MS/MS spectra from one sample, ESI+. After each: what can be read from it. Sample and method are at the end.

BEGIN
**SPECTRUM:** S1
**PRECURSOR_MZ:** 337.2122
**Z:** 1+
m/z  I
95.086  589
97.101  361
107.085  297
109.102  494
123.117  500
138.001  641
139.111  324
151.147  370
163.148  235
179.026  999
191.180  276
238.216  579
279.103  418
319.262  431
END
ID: Small ions: 163.148 C12H19+, 123.117 C9H15+, 109.102 C8H13+, 107.085 C8H11+, 97.101 C7H13+, 95.086 C7H11+. Formula: undetermined. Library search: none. RT 82.4 min.

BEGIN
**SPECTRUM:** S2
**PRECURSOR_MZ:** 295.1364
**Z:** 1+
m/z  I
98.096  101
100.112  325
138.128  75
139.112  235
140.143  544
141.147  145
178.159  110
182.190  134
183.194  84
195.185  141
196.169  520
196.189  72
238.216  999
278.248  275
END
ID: Small ions: 100.112 C6H14N+, 98.096 C6H12N+. Formula: undetermined. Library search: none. RT 82.4 min.

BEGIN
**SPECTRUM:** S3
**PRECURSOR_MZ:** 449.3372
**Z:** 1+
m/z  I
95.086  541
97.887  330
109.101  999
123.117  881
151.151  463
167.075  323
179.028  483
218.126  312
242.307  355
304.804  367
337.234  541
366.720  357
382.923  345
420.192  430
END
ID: Ion formula probably C26H45N2O4+. A better scan would help confirm this. RT 82.6 min.

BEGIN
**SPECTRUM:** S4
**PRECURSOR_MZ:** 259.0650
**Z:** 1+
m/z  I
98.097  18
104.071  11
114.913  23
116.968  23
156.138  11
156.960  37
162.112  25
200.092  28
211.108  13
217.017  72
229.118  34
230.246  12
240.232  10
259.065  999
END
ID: Mass differences fit C3H6 to 217.017. Formula: undetermined. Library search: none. RT 82.7 min.

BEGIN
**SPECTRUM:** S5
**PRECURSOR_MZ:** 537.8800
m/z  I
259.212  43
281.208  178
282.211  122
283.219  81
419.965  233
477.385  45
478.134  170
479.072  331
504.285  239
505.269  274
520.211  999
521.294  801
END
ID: Reads as inorganic or metal-containing ion. A better scan would help confirm this. RT 82.8 min.

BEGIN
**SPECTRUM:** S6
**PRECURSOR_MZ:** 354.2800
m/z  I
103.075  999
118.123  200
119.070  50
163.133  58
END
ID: Small ions: 163.133 C8H19O3+, 119.070 C5H11O3+, 118.123 C6H16NO+. Formula: undetermined. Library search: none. RT 82.8 min.

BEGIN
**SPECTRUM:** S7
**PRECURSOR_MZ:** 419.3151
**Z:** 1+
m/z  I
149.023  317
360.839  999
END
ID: C26H43O4+; most likely C26H42O4 as [M+H]+. No structure assigned. Much of the strong signal is not assigned to this ion. RT 82.8 min.

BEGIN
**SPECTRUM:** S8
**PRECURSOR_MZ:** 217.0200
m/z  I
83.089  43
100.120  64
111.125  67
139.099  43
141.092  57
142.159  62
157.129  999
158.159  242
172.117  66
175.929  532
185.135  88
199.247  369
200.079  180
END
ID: Formula: undetermined. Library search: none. RT 83.0 min.

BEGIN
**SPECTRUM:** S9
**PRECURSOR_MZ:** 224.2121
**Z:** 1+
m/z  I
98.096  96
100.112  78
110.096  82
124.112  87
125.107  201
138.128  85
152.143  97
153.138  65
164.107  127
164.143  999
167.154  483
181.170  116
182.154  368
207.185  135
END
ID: C13H26N3+; most likely C13H25N3 as [M+H]+. No structure assigned. RT 83.2 min.
Structure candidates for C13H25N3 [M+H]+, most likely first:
  CC(C)C1N2CC3(C)CN1CC(C)(C2)C3N, p=0.11
  not listed, p=0.89
Peak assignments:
  98.096 C6H12N+
  100.112 C6H14N+
  110.096 C7H12N+
  124.112 C8H14N+
  125.107 C7H13N2+ (loss of C6H13N)
  138.128 C9H16N+ (loss of C4H10N2)
  152.143 C10H18N+ (loss of C3H8N2)
  153.138 C9H17N2+ (loss of C4H9N)
  164.143 C11H18N+ (loss of C2H8N2)
  167.154 C10H19N2+ (loss of C3H7N)
  181.170 C11H21N2+ (loss of C2H5N)
  207.185 C13H23N2+ (loss of NH3)

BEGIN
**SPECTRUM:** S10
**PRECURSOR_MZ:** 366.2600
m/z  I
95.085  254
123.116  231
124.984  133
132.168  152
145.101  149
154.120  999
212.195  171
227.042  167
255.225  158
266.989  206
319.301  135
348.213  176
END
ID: Small ions: 145.101 C11H13+, 123.116 C9H15+, 95.085 C7H11+. Formula: undetermined. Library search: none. RT 83.4 min.

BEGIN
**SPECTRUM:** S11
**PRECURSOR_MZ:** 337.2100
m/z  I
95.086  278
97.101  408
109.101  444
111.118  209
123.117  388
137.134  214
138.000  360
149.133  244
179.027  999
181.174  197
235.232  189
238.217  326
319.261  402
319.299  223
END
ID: Small ions: 149.133 C11H17+, 123.117 C9H15+, 111.118 C8H15+, 109.101 C8H13+, 97.101 C7H13+, 95.086 C7H11+. Formula: undetermined. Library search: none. RT 83.4 min.

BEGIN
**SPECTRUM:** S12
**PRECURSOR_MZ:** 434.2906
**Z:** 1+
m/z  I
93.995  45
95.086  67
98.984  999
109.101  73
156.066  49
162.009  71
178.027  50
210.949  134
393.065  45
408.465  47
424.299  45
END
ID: Small ions: 109.101 C8H13+, 95.086 C7H11+. Formula: undetermined. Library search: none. RT 83.6 min.

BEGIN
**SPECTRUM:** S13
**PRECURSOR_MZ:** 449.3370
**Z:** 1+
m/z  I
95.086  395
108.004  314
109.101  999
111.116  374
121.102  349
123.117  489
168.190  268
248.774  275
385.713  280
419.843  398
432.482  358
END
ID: Ion formula probably C26H45N2O4+. RT 83.7 min.
Peak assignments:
  95.086 C7H11+
  109.101 C8H13+
  111.116 C8H15+
  121.102 C9H13+
  123.117 C9H15+

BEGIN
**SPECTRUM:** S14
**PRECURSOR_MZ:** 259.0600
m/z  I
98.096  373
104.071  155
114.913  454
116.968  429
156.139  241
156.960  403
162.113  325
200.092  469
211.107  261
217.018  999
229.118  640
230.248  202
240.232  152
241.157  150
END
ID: Small ions: 104.071 C4H10NO2+, 98.096 C6H12N+. Formula: undetermined. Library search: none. RT 83.7 min.

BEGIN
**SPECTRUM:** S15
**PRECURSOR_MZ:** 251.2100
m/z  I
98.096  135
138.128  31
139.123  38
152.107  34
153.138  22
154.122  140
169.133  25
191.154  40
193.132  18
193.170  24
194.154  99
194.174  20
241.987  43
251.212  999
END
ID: Tentative formulas, best first: C15H27N2O+ (score 0.59, explains 87%). Top candidate: [M+H]+ of C15H26N2O. Assuming C15H27N2O+: assigned ions: 194.154 C12H20NO+, 193.170 C12H21N2+, 191.154 C12H19N2+, 169.133 C9H17N2O+, 154.122 C9H16NO+, 153.138 C9H17N2+, 152.107 C9H14NO+, 139.123 C8H15N2+, 138.128 C9H16N+, 98.096 C6H12N+. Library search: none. RT 83.7 min.

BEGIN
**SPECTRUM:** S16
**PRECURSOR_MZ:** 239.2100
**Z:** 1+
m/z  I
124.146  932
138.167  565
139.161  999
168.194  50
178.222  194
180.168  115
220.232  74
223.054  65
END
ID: The ion is C14H27N2O+. A better scan would help confirm this. Much of the strong signal is not assigned to this ion. RT 83.8 min.

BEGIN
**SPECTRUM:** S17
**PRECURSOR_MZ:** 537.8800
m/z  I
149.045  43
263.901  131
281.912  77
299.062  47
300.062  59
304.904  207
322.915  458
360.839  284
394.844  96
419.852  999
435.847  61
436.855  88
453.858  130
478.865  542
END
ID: Reads as inorganic or metal-containing ion. RT 83.8 min.

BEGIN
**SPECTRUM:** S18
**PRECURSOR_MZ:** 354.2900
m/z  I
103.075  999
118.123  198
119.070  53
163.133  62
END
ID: Small ions: 119.070 C5H11O3+, 118.123 C6H16NO+. Formula: undetermined. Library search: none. RT 83.9 min.

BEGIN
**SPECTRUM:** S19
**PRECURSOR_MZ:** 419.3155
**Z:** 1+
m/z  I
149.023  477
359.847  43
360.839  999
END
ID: C26H43O4+; most likely C26H42O4 as [M+H]+. No structure assigned. Much of the strong signal is not assigned to this ion. RT 83.9 min.

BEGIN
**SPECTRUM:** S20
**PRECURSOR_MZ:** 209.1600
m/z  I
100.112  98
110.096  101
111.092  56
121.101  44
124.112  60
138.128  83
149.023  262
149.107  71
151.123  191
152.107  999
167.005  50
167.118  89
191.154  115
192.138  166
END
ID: Formula: undetermined. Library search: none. RT 84.0 min.

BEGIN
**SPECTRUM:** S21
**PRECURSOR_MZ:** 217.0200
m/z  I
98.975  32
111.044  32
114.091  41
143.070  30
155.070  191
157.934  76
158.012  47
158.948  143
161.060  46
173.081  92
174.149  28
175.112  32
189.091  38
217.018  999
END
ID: Formula: undetermined. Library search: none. RT 84.1 min.

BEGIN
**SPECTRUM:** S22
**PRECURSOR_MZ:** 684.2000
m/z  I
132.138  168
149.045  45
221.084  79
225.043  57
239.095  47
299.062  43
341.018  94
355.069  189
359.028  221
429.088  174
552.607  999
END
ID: Reads as siloxane background ion. RT 84.1 min.

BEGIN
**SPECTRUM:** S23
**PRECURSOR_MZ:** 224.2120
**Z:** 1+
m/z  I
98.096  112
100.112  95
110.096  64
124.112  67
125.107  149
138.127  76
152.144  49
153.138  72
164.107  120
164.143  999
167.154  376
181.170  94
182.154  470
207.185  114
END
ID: C13H26N3+; most likely C13H25N3 as [M+H]+. No structure assigned. RT 84.3 min.
Structure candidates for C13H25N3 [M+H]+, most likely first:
  CC(C)C1N2CC3(C)CN1CC(C)(C2)C3N, p=0.11
  not listed, p=0.89
Peak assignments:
  98.096 C6H12N+
  100.112 C6H14N+
  110.096 C7H12N+
  124.112 C8H14N+
  125.107 C7H13N2+ (loss of C6H13N)
  138.127 C9H16N+ (loss of C4H10N2)
  152.144 C10H18N+ (loss of C3H8N2)
  153.138 C9H17N2+ (loss of C4H9N)
  164.143 C11H18N+ (loss of C2H8N2)
  167.154 C10H19N2+ (loss of C3H7N)
  181.170 C11H21N2+ (loss of C2H5N)
  207.185 C13H23N2+ (loss of NH3)

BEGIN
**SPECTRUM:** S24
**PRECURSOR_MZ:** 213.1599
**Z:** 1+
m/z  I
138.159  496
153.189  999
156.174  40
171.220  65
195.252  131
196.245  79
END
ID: The ion is C11H21N2O2+. A better scan would help confirm this. Much of the strong signal is not assigned to this ion. RT 84.3 min.

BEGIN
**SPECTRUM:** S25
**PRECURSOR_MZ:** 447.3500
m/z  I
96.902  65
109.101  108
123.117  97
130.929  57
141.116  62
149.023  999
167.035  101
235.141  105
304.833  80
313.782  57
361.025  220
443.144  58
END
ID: Small ions: 123.117 C9H15+, 109.101 C8H13+. Tentative formulas, best first: C25H51O4S+ (score 0.20, explains 46%). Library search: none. RT 84.5 min.

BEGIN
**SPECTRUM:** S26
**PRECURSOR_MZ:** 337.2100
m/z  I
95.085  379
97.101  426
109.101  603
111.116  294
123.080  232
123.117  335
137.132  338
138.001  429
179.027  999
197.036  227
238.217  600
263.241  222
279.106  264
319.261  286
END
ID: Small ions: 137.132 C10H17+, 123.117 C9H15+, 111.116 C8H15+, 109.101 C8H13+, 97.101 C7H13+, 95.085 C7H11+. Formula: undetermined. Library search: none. RT 84.5 min.

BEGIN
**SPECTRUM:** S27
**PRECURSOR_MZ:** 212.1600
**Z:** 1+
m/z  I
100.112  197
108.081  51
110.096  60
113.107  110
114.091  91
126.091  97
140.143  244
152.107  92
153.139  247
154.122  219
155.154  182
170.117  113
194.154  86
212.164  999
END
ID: Formula: undetermined. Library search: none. RT 84.5 min.

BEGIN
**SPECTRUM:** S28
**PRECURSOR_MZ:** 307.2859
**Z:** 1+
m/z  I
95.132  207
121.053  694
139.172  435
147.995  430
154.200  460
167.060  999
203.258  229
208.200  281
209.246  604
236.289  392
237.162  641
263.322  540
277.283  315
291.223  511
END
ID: The ion is C18H35N4+. A better scan would help confirm this. RT 84.6 min.

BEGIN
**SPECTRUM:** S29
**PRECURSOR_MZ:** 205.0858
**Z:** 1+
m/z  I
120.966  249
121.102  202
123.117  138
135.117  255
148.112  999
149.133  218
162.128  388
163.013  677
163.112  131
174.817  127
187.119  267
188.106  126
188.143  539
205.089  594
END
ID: Small ions: 121.102 C9H13+. Formula: undetermined. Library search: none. RT 84.6 min.

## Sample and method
Organism: Homo sapiens
Acquired on: LTQ Orbitrap Velos
Study design: Lipidomics of primary human airway epithelial cells infected with icMERS-CoV or mock-infected, sampled over a 0-48 h time course. The study asks how the host lipid profile changes during coronavirus infection.
Material: primary human airway epithelial cells
Method: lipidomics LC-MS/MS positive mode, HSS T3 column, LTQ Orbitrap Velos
Treatment: icMERS-CoV infection
Time: 24 h
Title: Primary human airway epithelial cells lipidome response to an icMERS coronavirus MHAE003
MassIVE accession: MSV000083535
